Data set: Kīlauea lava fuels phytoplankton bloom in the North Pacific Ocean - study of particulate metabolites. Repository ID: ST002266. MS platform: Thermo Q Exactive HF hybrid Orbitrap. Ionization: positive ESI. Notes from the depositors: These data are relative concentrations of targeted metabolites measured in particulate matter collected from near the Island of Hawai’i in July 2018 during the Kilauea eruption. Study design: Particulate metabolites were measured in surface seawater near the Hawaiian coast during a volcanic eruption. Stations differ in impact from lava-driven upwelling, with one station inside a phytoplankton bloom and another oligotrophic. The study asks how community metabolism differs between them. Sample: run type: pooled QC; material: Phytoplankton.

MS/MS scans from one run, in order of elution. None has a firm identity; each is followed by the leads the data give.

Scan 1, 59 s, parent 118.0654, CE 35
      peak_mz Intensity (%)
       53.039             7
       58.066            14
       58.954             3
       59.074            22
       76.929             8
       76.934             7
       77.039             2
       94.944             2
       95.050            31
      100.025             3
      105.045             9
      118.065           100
Tentative composition C8H8N+. The spectrum may be mixed.

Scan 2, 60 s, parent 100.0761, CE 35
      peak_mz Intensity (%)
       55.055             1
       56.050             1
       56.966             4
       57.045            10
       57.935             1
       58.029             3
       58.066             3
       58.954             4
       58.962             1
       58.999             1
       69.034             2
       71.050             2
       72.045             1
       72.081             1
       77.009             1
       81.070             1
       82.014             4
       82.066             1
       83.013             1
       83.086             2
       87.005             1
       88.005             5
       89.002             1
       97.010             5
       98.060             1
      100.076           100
The ion is C5H10NO+. May be an in-source fragment. The spectrum may be mixed.

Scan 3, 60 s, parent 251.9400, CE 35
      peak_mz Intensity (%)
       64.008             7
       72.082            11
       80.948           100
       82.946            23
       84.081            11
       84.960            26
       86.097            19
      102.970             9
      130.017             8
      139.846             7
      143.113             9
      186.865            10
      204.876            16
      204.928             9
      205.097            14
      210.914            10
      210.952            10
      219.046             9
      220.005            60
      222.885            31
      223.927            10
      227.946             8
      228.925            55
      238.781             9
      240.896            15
Reads as inorganic or metal-containing ion. Estimated probability 0.65.

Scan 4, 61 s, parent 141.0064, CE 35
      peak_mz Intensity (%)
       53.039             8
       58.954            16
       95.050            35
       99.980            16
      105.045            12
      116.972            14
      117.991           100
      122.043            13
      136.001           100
No confident formula. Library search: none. The spectrum may be mixed.

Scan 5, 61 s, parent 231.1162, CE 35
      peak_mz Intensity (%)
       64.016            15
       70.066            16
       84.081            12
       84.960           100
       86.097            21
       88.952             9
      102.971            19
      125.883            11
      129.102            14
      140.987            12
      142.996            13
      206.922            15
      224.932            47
No confident formula. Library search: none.

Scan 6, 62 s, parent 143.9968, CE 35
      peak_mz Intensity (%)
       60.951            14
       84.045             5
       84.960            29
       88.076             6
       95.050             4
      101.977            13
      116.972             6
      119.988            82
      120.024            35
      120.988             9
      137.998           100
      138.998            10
No confident formula. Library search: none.

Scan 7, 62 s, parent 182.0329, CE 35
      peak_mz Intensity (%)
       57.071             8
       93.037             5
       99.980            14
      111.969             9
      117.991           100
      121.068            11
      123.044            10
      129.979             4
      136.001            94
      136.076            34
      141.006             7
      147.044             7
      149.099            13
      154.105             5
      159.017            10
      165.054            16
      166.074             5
No confident formula. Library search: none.

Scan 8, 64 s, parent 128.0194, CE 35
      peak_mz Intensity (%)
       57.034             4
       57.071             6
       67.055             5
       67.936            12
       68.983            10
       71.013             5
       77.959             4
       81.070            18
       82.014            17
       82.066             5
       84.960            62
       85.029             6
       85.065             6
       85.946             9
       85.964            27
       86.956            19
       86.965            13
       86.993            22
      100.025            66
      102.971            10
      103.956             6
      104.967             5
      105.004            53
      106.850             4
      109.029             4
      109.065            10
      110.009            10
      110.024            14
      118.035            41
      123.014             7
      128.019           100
Likely magnesium adduct ion: MgC3H6NO3+. Estimated probability 0.81.
